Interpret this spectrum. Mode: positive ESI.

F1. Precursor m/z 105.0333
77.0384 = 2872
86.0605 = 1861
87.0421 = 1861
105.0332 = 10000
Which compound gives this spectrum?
Composition C7H5O+; not identified further. A better scan would help confirm this. Retention 0.7 min.

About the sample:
Sample origin: Citrus sinensis
Acquired on: maXis 4G
Preparation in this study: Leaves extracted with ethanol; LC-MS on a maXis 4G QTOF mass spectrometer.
This injection: method: maXis 4G LC-MS; extract: ethanol; material: leaf
Data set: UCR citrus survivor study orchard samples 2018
